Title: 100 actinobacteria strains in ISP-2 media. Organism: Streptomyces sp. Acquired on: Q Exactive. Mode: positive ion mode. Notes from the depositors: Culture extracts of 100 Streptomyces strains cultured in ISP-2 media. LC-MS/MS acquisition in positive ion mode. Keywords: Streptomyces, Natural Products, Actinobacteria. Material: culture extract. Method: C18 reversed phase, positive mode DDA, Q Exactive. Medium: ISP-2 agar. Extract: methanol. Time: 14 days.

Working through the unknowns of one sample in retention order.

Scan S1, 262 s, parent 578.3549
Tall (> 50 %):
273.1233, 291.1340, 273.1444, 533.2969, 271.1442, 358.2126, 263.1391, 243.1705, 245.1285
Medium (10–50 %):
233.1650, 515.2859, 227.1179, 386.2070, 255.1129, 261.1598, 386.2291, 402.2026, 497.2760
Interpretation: Ion C29H48N5O7+, likely [M+H]+ of C29H47N5O7; structure open. A better scan would help confirm this. (p = 0.72).
Peak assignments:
- 227.1179: C14H15N2O+
- 233.1650: C14H21N2O+
- 243.1705: C12H23N2O3+
- 245.1285: C14H17N2O2+
- 255.1129: C15H15N2O2+
- 261.1598: C15H21N2O2+
- 263.1391: C14H19N2O3+
- 271.1442: C16H19N2O2+
- 273.1233: C15H17N2O3+
- 273.1444: C12H21N2O5+
- 291.1340: C15H19N2O4+
- 358.2126: C20H28N3O3+
- 386.2070: C21H28N3O4+
- 386.2291: C18H32N3O6+
- 402.2026: C21H28N3O5+
- 497.2760: C27H37N4O5+ (C2H11NO2 lost)
- 515.2859: C27H39N4O6+ (C2H9NO lost)
- 533.2969: C27H41N4O7+ (C2H7N lost)

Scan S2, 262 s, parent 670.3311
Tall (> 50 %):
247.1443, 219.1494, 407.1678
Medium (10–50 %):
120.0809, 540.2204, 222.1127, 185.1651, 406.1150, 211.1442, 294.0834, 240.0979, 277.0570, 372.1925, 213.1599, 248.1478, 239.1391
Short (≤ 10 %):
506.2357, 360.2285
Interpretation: Unassigned.

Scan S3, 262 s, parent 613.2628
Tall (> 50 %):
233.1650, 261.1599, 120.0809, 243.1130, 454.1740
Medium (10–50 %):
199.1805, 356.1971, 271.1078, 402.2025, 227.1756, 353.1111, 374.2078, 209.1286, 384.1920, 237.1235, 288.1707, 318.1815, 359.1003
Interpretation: Formula candidates: C27H42N4O10P+ (100% of fragment height).

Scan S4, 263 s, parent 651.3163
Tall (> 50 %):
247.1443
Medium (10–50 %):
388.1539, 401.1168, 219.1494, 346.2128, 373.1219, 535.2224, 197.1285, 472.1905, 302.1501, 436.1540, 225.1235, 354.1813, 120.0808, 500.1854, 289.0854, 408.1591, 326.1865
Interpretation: Best ion formula, uncertain: C30H47N6O8S+. (p = 0.56).
Peak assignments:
- 197.1285: C10H17N2O2+
- 219.1494: C13H19N2O+
- 225.1235: C11H17N2O3+
- 247.1443: C14H19N2O2+
- 346.2128: C19H28N3O3+
- 373.1219: C19H21N2O4S+
- 388.1539: C16H26N3O6S+
- 401.1168: C20H21N2O5S+
- 408.1591: C19H26N3O5S+
- 436.1540: C20H26N3O6S+
- 472.1905: C24H30N3O5S+
- 535.2224: C25H35N4O7S+

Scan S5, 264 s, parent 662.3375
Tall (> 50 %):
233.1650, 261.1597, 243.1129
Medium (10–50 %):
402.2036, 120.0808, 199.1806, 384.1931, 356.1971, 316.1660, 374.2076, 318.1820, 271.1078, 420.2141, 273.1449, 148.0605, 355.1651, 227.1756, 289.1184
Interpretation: Unknown.

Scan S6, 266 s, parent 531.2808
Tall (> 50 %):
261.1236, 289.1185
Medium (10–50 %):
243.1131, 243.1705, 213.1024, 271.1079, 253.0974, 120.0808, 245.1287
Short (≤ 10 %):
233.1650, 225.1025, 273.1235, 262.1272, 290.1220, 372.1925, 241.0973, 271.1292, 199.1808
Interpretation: Ion C27H39N4O7+, likely [M+H]+ of C27H38N4O7; structure open. (p = 0.84).
Peak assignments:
- 199.1808: C11H23N2O+
- 213.1024: C13H13N2O+
- 225.1025: C14H13N2O+
- 233.1650: C14H21N2O+
- 241.0973: C14H13N2O2+
- 243.1131: C14H15N2O2+
- 243.1705: C12H23N2O3+
- 245.1287: C14H17N2O2+
- 253.0974: C15H13N2O2+
- 261.1236: C14H17N2O3+
- 271.1079: C15H15N2O3+
- 271.1292: C12H19N2O5+
- 273.1235: C15H17N2O3+
- 289.1185: C15H17N2O4+
- 372.1925: C20H26N3O4+

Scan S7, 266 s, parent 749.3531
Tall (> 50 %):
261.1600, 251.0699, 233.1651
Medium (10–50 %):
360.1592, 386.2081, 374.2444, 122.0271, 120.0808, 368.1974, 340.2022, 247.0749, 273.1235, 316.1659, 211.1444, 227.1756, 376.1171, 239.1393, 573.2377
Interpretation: Formula candidates: C43H49N4O8+ (95% of fragment height).

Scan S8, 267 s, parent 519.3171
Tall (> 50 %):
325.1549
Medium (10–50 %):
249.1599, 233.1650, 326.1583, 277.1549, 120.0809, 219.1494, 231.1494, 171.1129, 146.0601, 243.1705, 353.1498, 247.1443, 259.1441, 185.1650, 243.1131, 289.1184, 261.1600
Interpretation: Ion C27H43N4O6+, likely [M+H]+ of C27H42N4O6; structure open. A better scan would help confirm this. (p = 0.90).
Peak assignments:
- 146.0601: C9H8NO+
- 171.1129: C8H15N2O2+
- 185.1650: C10H21N2O+
- 219.1494: C13H19N2O+
- 231.1494: C14H19N2O+
- 233.1650: C14H21N2O+
- 243.1131: C14H15N2O2+
- 243.1705: C12H23N2O3+
- 247.1443: C14H19N2O2+
- 249.1599: C14H21N2O2+
- 259.1441: C15H19N2O2+
- 261.1600: C15H21N2O2+
- 277.1549: C15H21N2O3+
- 289.1184: C15H17N2O4+

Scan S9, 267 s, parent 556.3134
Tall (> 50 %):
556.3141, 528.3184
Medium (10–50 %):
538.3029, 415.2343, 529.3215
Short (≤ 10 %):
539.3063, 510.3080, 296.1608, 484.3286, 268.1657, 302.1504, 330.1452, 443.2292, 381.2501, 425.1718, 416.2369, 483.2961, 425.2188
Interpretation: Best ion formula, uncertain: C29H42N5O6+. (p = 0.89).
Peak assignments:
- 268.1657: C13H22N3O3+
- 296.1608: C14H22N3O4+
- 302.1504: C16H20N3O3+
- 415.2343: C22H31N4O4+
- 484.3286: C27H42N5O3+ (C2O3 lost)
- 510.3080: C28H40N5O4+ (CH2O2 lost)
- 528.3184: C28H42N5O5+ (CO lost)
- 538.3029: C29H40N5O5+ (H2O lost)
- 556.3141: precursor

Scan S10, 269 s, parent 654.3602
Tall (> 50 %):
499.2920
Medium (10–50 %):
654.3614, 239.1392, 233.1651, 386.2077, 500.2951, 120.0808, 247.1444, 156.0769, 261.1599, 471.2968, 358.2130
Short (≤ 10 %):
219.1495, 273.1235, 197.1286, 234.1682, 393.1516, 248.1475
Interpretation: Ion C33H48N7O7+, likely [M+H]+ of C33H47N7O7; structure open. (p = 0.85).
Peak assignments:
- 156.0769: C6H10N3O2+
- 197.1286: C10H17N2O2+
- 219.1495: C13H19N2O+
- 233.1651: C14H21N2O+
- 239.1392: C12H19N2O3+
- 247.1444: C14H19N2O2+
- 261.1599: C15H21N2O2+
- 273.1235: C15H17N2O3+
- 358.2130: C20H28N3O3+
- 393.1516: C16H21N6O6+
- 471.2968: C26H39N4O4+
- 499.2920: C27H39N4O5+
- 654.3614: precursor

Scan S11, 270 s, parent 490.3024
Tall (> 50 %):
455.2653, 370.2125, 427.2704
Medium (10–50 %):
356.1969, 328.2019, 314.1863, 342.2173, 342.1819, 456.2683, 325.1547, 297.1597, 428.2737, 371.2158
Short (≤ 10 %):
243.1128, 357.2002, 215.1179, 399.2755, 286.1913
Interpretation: Ion C25H40N5O5+, likely [M+NH4]+ of C25H36N4O5; structure open. (p = 0.84).
Peak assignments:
- 215.1179: C13H15N2O+
- 243.1128: C14H15N2O2+
- 286.1913: C17H24N3O+
- 297.1597: C18H21N2O2+
- 314.1863: C18H24N3O2+
- 328.2019: C19H26N3O2+
- 342.1819: C19H24N3O3+
- 342.2173: C20H28N3O2+
- 356.1969: C20H26N3O3+
- 370.2125: C21H28N3O3+
- 399.2755: C23H35N4O2+ (C2H5NO3 lost)
- 427.2704: C24H35N4O3+ (CH5NO2 lost)
- 455.2653: C25H35N4O4+ (H2O + NH3 lost)

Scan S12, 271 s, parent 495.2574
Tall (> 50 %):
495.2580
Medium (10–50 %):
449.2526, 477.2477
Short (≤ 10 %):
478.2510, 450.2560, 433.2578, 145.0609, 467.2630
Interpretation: Best ion formula, uncertain: C25H36N4NaO5+. This ion alone may not settle the call. (p = 0.79).
Peak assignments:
- 433.2578: C24H34N4NaO2+ (CH2O3 lost)
- 449.2526: C24H34N4NaO3+ (CH2O2 lost)
- 477.2477: C25H34N4NaO4+ (H2O lost)
- 495.2580: precursor

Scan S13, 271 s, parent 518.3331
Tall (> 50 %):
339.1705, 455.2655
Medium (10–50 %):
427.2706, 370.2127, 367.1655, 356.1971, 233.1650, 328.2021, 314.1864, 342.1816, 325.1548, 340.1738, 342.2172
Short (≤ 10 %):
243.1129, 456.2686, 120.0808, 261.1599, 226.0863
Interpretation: Precursor loses C3H9NO2 to 427.2706.

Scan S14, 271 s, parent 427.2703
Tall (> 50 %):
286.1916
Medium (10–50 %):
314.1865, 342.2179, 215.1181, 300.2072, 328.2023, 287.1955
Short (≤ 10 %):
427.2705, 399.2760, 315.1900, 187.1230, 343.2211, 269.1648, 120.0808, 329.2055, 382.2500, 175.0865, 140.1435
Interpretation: Ion C24H35N4O3+, likely [M+H]+ of C24H34N4O3; structure open. (p = 0.80).
Peak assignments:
- 187.1230: C12H15N2+
- 215.1181: C13H15N2O+
- 286.1916: C17H24N3O+
- 300.2072: C18H26N3O+
- 314.1865: C18H24N3O2+
- 328.2023: C19H26N3O2+ (C5H9NO lost)
- 342.2179: C20H28N3O2+ (C4H7NO lost)
- 399.2760: C23H35N4O2+ (CO lost)
- 427.2705: precursor

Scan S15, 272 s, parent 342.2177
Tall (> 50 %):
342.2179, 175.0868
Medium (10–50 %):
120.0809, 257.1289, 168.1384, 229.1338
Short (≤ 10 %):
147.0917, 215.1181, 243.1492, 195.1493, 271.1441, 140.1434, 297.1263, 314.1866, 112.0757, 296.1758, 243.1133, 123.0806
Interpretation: Formula candidates: C20H28N3O2+ (94% of fragment height). Top candidate: [M+H]+ of C20H27N3O2. Assuming C20H28N3O2+: peaks explained: 314.1866 C18H24N3O2+, 296.1758 C18H22N3O+, 271.1441 C16H19N2O2+, 257.1289 C15H17N2O2+, 243.1492 C15H19N2O+, 243.1133 C14H15N2O2+, 229.1338 C14H17N2O+, 215.1181 C13H15N2O+, 195.1493 C11H19N2O+, 175.0868 C10H11N2O+, 168.1384 C10H18NO+, 147.0917 C9H11N2+, 140.1434 C9H18N+, 123.0806 C8H11O+, 112.0757 C6H10NO+.

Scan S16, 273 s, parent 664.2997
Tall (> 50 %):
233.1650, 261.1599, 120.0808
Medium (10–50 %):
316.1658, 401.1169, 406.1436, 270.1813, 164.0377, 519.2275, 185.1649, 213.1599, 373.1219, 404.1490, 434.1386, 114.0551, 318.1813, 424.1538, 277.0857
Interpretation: Fragments with one fitting formula: 114.0551 C5H8NO2+.

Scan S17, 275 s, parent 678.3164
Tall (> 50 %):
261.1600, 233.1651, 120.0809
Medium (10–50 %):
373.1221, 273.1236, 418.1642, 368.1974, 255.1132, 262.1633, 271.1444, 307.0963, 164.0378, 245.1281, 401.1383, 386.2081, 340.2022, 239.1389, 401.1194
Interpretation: Not annotated.

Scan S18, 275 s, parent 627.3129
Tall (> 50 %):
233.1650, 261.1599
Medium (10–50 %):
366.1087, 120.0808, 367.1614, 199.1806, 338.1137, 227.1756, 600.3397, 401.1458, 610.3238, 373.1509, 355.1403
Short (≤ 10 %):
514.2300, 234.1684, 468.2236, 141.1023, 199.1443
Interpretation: Ion C31H43N6O8+, likely [M+H]+ of C31H42N6O8; structure open. (p = 0.84).
Peak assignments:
- 141.1023: C7H13N2O+
- 199.1443: C10H19N2O2+
- 199.1806: C11H23N2O+
- 227.1756: C12H23N2O2+
- 233.1650: C14H21N2O+
- 261.1599: C15H21N2O2+
- 338.1137: C18H16N3O4+
- 366.1087: C19H16N3O5+
- 367.1614: C16H23N4O6+
- 373.1509: C18H21N4O5+
- 401.1458: C19H21N4O6+
- 468.2236: C24H30N5O5+
- 514.2300: C25H32N5O7+

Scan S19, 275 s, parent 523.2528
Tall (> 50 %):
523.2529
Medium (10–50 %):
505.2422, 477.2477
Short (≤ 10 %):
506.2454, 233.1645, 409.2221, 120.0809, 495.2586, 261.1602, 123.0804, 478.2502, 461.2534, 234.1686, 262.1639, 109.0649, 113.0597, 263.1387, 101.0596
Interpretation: Best ion formula, uncertain: C26H36N4NaO6+. This ion alone may not settle the call. (p = 0.87).
Peak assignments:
- 101.0596: C5H9O2+
- 109.0649: C7H9O+
- 113.0597: C6H9O2+
- 123.0804: C8H11O+
- 233.1645: C14H21N2O+
- 262.1639: C12H24NO5+
- 263.1387: C14H19N2O3+
- 461.2534: C25H34N4NaO3+ (CH2O3 lost)
- 477.2477: C25H34N4NaO4+ (CH2O2 lost)
- 495.2586: C25H36N4NaO5+ (CO lost)
- 505.2422: C26H34N4NaO5+ (H2O lost)
- 523.2529: precursor

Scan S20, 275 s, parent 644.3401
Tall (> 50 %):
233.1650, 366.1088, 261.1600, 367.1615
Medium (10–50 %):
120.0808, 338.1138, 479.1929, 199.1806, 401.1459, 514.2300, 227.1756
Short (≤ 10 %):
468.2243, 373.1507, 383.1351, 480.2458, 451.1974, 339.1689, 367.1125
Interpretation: Best ion formula, uncertain: C31H46N7O8+. (p = 0.82).
Peak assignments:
- 199.1806: C11H23N2O+
- 227.1756: C12H23N2O2+
- 233.1650: C14H21N2O+
- 261.1600: C15H21N2O2+
- 366.1088: C19H16N3O5+
- 367.1615: C16H23N4O6+
- 373.1507: C18H21N4O5+
- 383.1351: C19H19N4O5+
- 401.1459: C19H21N4O6+
- 451.1974: C24H27N4O5+
- 468.2243: C24H30N5O5+
- 479.1929: C27H29NO7+•
- 480.2458: C22H34N5O7+
- 514.2300: C25H32N5O7+

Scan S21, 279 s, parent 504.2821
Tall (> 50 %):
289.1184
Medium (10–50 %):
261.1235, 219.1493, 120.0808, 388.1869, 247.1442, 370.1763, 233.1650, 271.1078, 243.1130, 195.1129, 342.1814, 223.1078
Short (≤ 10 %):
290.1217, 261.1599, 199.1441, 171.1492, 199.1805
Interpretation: Best ion formula, uncertain: C24H42NO10+. A better scan would help confirm this.

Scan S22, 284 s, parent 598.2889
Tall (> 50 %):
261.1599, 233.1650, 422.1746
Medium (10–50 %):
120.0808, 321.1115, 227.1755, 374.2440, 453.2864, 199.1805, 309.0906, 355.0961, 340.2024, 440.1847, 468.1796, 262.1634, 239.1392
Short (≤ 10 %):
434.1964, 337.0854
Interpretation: Ion C27H44N5O8S+, likely [M+NH4]+ of C27H40N4O8S; structure open. (p = 0.86).
Peak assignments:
- 199.1805: C11H23N2O+
- 227.1755: C12H23N2O2+
- 233.1650: C14H21N2O+
- 239.1392: C12H19N2O3+
- 261.1599: C15H21N2O2+
- 337.0854: C15H17N2O5S+
- 355.0961: C15H19N2O6S+
- 374.2440: C21H32N3O3+
- 422.1746: C20H28N3O5S+
- 440.1847: C20H30N3O6S+
- 468.1796: C21H30N3O7S+

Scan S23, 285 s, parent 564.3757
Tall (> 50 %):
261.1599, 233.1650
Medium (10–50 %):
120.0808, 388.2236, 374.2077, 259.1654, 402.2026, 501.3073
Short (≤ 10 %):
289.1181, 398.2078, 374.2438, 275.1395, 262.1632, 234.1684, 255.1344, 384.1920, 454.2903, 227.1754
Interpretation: No confident match or formula.

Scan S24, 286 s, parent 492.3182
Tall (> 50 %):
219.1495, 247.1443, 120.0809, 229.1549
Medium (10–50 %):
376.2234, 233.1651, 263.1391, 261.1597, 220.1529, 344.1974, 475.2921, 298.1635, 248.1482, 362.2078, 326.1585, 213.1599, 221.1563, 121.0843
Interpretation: Best ion formula, uncertain: C25H42N5O5+. (p = 0.81).
Peak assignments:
- 213.1599: C11H21N2O2+
- 219.1495: C13H19N2O+
- 229.1549: C11H21N2O3+
- 233.1651: C14H21N2O+
- 247.1443: C14H19N2O2+
- 261.1597: C15H21N2O2+
- 263.1391: C14H19N2O3+
- 326.1585: C14H22N4O5+•
- 344.1974: C19H26N3O3+
- 362.2078: C19H28N3O4+
- 376.2234: C20H30N3O4+
- 475.2921: C25H39N4O5+ (NH3 lost)

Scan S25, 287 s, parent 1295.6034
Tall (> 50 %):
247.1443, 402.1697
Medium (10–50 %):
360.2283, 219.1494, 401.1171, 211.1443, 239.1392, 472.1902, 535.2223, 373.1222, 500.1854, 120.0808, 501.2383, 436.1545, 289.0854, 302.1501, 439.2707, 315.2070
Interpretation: Ion C62H91N10O16S2+, likely [2M+H]+ of C31H45N5O8S; structure open. This ion alone may not settle the call. (p = 0.87).
Peak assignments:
- 219.1494: C13H19N2O+
